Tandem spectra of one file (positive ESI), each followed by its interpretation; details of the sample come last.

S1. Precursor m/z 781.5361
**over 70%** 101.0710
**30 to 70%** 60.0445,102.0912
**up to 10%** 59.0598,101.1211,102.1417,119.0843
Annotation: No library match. No confident formula. Small ions: 101.0710 C4H9N2O+, 60.0445 C2H6NO+, 59.0598 C2H7N2+. Retention time: 7.2 min.

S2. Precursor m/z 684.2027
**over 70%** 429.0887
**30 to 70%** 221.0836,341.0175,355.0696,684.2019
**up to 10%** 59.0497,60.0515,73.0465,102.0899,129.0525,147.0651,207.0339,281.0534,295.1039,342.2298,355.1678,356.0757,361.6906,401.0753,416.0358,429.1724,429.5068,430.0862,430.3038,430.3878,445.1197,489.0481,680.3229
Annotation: Likely siloxane background ion. Retention time: 7.0 min.

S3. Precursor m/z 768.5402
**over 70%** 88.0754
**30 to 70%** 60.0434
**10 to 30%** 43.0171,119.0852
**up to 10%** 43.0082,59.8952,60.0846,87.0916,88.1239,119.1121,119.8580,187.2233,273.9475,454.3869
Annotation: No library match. No confident formula. Small ions: 119.0852 C9H11+, 88.0754 C4H10NO+, 87.0916 C4H11N2+, 60.0434 C2H6NO+, 43.0171 C2H3O+. Retention time: 7.2 min.

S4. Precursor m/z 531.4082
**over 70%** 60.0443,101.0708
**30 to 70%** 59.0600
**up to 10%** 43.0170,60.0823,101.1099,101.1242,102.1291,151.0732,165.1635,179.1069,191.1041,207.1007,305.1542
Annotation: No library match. No confident formula. Small ions: 101.0708 C4H9N2O+, 60.0443 C2H6NO+, 59.0600 C2H7N2+. Retention time: 7.0 min.

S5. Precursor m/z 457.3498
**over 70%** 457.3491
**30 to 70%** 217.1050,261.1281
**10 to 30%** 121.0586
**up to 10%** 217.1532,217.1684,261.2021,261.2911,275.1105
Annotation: Ion formula probably C24H50NaO6+. A better scan would help confirm this. Retention time: 7.6 min.

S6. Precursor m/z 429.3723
**over 70%** 165.0910 [C10H13O2+]
**30 to 70%** 57.0698 [C4H9+]
**10 to 30%** 41.0375 [C3H5+],43.0536 [C3H7+],67.0538 [C5H7+],109.1012 [C8H13+],135.0801 [C9H11O+],135.1150,137.0966 [C9H13O+],149.0958 [C10H13O+],159.1147,162.0657,163.1103 [C11H15O+],173.0962 [C12H13O+],177.0909 [C11H13O2+],189.0934,191.1076 [C12H15O2+]
**up to 10%** 79.0537 [C6H7+],81.0683,95.0837,103.0540 [C8H7+],119.0838,120.0494,121.0996,145.1006 [C11H13+],161.0585 [C10H9O2+],164.1522,205.1202
Annotation: Ion C29H49O2+, likely [M+H]+ of C29H48O2; structure open. Class: Prenol lipids. Retention time: 6.9 min.
Ranked candidates for C29H48O2 [M+H]+: Cc1c(C)c2c(c(C)c1O)C=CC(C)(CCCC(C)CCCC(C)CCCC(C)C)O2, p=0.30; none of these, p=0.70

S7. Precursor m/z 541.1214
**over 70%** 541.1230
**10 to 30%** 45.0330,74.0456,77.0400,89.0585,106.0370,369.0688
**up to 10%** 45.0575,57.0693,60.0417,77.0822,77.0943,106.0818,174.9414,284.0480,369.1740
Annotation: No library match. No confident formula. Small ions: 89.0585 C4H9O2+, 57.0693 C4H9+, 45.0330 C2H5O+. Possible markers: 89.0585 (polyethylene glycol unit). Retention time: 7.8 min.

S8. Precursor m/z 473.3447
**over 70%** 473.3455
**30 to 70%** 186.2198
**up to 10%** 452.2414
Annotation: Ion formula probably C24H50NaO7+. A better scan would help confirm this. Retention time: 7.6 min.

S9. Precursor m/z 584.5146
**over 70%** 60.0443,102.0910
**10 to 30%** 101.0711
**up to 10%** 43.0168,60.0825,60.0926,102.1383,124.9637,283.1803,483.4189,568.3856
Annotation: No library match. Formula candidates: C37H66N3O2+, score 0.59. The first would be C37H65N3O2 as [M+H]+. If C37H66N3O2+: fragments: 102.0910 C5H12NO+, 101.0711 C4H9N2O+, 60.0443 C2H6NO+. Retention time: 7.1 min.

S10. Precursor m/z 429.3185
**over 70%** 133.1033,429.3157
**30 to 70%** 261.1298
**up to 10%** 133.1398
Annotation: Ion formula probably C22H46NaO6+. A better scan would help confirm this. Retention time: 7.4 min.

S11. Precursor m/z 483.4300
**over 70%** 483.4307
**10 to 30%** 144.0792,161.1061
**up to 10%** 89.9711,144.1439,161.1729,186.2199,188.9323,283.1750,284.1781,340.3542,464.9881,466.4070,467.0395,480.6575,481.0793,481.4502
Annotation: Ion formula probably C32H55N2O+. A better scan would help confirm this. Retention time: 7.1 min.

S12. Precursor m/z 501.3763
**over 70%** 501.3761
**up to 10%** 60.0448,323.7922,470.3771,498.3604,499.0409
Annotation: Ion formula probably C26H54NaO7+. A better scan would help confirm this. Retention time: 7.5 min.

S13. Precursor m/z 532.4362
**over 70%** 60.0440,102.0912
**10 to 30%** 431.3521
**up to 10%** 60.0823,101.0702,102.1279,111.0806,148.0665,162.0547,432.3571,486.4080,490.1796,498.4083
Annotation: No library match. Formula candidates: C33H58NO4+, score 0.81. If C33H58NO4+: fragments: 431.3521 C28H47O3+, 102.1279 C6H16N+, 102.0912 C5H12NO+, 60.0440 C2H6NO+. Retention time: 7.1 min.

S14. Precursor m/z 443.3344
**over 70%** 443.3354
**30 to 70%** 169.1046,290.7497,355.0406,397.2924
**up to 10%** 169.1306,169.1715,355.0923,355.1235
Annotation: Ion formula probably C23H48NaO6+. A better scan would help confirm this. Some main peaks are unassigned, so the spectrum may be mixed. Retention time: 7.5 min.

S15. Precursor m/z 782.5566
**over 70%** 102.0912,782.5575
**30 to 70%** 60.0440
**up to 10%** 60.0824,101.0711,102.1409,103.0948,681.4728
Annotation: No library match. No confident formula. Small ions: 101.0711 C4H9N2O+, 60.0440 C2H6NO+. Retention time: 7.2 min.

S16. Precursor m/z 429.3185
**over 70%** 429.3167 [C22H46NaO6+ (precursor)]
**30 to 70%** 129.0690 [C10H9+]
**10 to 30%** 335.4609
**up to 10%** 120.7504
Annotation: Ion C22H46NaO6+, likely [M+Na]+ of C22H46O6; structure open. Class: Organooxygen compounds. A better scan would help confirm this. Retention time: 7.7 min.
Ranked candidates for C22H46O6 [M+Na]+: Laureth-5, CCCCCCCCCCCCOCCOCCOCCOCCOCCO, p=0.18; CCCCCCCCCCC(C)OCCOCCOCCOCCOCCO, p=0.08; CCCCCCCCC(C)CCOCCOCCOCCOCCOCCO, p=0.04; none of these, p=0.70

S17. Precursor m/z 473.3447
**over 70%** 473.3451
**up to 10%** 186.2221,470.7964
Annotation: Ion formula probably C24H50NaO7+. A better scan would help confirm this. Retention time: 7.3 min.

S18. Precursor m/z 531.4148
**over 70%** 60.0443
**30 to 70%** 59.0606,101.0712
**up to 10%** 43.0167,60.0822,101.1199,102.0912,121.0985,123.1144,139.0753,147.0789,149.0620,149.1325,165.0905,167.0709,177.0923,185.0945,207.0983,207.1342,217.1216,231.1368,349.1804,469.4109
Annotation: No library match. Formula candidates: C32H55N2O4+, score 0.53. If C32H55N2O4+: peaks explained: 102.0912 C5H12NO+, 101.0712 C4H9N2O+, 60.0443 C2H6NO+, 59.0606 C2H7N2+. Retention time: 7.0 min.

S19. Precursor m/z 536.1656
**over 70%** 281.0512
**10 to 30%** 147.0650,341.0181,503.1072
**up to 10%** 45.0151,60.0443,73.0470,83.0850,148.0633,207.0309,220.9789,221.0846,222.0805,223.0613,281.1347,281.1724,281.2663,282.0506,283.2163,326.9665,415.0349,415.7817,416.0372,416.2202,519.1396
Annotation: Likely siloxane background ion. Retention time: 7.7 min.

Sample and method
Species: Thapsia garganica
Preparation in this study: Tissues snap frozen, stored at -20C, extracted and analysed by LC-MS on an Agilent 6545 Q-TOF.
Dataset: Thapsia Chemical Defense
MassIVE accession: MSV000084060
